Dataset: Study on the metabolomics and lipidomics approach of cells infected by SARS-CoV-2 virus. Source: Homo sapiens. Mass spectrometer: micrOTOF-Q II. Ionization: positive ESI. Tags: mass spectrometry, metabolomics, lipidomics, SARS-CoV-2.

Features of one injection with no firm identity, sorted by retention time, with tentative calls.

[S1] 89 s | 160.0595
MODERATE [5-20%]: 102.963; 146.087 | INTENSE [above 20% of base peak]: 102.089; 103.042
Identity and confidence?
Best ion formula, uncertain: C6H10NO4+. A better scan would help confirm this. Some main peaks are unassigned, so the spectrum may be mixed.

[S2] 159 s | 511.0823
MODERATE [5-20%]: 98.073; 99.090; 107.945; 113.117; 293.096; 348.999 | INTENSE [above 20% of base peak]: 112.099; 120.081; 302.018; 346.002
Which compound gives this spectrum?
Small ions: 120.081 C8H10N+, 99.090 C5H11N2+.

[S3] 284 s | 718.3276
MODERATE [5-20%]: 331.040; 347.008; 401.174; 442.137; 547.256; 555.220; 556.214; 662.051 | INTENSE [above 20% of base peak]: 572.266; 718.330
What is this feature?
Candidate ion formulas, none certain: C40H52N3O5S2+ (score 0.15, explains 82%).

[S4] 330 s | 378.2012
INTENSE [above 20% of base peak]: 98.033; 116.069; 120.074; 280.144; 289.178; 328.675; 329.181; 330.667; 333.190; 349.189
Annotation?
Small ions: 116.069 C5H10NO2+.

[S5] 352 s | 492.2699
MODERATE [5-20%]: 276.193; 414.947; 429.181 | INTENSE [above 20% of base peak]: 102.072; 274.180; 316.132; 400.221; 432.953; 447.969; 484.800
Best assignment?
Not annotated.

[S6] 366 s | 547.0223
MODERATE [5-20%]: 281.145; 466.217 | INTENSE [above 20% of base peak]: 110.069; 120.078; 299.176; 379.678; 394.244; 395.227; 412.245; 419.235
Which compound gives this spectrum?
Unassigned.

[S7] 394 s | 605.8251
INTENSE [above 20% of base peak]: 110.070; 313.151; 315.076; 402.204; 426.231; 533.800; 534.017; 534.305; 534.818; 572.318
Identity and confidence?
Small ions: 110.070 C5H8N3+.

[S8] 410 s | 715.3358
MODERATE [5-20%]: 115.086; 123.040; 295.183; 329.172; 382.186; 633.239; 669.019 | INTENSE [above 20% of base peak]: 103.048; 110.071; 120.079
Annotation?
Small ions: 115.086 C5H11N2O+.

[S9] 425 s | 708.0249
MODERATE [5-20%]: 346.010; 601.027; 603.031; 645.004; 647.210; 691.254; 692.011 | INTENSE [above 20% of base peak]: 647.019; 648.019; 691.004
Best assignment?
Candidate ion formulas, none certain: C27H18NO22+ (score 0.26, explains 69%).

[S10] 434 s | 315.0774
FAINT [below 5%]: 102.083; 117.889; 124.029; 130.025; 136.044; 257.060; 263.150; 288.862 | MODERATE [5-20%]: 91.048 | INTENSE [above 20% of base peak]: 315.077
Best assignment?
Best ion formula, uncertain: C16H15N2O3S+.

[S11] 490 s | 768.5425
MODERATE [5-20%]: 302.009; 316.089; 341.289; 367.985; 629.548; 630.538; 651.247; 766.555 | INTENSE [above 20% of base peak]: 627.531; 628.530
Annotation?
A weak lead: PE 38:4, C43H78NO8P, [M+H]+. (p = 0.70).
Peak assignments: m/z 627.531 C41H71O4+; m/z 629.548 C41H73O4+

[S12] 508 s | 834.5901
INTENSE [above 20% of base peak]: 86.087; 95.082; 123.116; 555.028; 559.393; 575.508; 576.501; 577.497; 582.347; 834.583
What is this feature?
Small ions: 123.116 C9H15+.

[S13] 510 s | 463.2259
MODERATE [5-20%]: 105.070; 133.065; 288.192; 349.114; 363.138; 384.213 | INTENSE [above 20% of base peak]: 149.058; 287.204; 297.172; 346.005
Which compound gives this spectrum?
Small ions: 105.070 C8H9+.

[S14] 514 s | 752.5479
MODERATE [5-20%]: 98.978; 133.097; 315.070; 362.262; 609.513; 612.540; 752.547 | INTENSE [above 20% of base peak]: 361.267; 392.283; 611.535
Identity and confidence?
Best ion formula, uncertain: C43H79NO7P+.

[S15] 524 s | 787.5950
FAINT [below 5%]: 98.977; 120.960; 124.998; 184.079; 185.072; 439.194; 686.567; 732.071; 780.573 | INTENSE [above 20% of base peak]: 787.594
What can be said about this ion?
Best ion formula, uncertain: C44H85NO8P+. What was isolated is the M+1 isotope of that ion.

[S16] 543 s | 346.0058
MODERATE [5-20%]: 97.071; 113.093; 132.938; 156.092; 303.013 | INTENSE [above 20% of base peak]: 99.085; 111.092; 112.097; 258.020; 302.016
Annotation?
Precursor loses CO2 to 302.016. Small ions: 111.092 C6H11N2+.

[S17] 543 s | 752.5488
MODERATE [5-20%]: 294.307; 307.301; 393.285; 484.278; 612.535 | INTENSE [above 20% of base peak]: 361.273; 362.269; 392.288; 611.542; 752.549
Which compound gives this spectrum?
Best ion formula, uncertain: C43H79NO7P+. Class: Glycerophospholipids. (p = 0.75).
Peak assignments: m/z 361.273 C23H37O3+; m/z 362.269 C22H36NO3+; m/z 392.288 C20H43NO4P+; m/z 484.278 C25H43NO6P+; m/z 752.549 C43H79NO7P+ (precursor)

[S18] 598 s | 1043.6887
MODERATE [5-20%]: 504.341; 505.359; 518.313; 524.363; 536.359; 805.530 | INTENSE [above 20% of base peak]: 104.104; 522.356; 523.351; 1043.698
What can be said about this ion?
Ion formula C52H105N2O14P2+; adduct and structure open. Some main peaks are unassigned, so the spectrum may be mixed.

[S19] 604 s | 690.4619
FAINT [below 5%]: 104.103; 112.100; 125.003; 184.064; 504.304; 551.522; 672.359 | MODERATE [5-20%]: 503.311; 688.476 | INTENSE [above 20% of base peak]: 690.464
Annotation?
Best ion formula, uncertain: C36H69NO9P+. A better scan would help confirm this.

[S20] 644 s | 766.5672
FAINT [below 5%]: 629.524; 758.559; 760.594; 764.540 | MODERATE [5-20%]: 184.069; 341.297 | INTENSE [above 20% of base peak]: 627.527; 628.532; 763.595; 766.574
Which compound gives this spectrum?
Best ion formula, uncertain: C44H81NO7P+. Class: Glycerophospholipids. (p = 0.75).
Peak assignments: m/z 627.527 C41H71O4+; m/z 766.574 C44H81NO7P+ (precursor)

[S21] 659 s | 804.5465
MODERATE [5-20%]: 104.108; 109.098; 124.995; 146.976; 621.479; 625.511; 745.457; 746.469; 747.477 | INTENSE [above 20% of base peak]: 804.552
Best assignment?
A weak lead: PC O-36:5;O, C44H80NO8P, [M+Na]+. (p = 0.64).
Peak assignments: m/z 746.469 C40H70NNaO8P+ (C4H10 lost); m/z 747.477 C40H71NNaO8P+•; m/z 804.552 C44H80NNaO8P+ (precursor)

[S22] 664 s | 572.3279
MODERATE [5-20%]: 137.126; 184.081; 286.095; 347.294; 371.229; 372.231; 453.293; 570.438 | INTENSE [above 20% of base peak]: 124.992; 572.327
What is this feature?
No annotation.

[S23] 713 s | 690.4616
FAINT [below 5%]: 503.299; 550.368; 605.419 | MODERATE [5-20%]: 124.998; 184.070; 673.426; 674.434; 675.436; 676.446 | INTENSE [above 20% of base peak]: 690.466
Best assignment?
Unknown.

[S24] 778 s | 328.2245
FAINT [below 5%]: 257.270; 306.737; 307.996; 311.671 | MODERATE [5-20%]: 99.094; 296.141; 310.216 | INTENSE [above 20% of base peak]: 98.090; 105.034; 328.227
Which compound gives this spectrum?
C21H30NO2+; most likely C21H29NO2 as [M+H]+. No structure assigned.

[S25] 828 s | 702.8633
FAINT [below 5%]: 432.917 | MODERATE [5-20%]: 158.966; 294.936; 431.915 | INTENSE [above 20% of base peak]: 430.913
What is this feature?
Reads as salt cluster ion (C10H10O20Na11+). (p = 0.60)
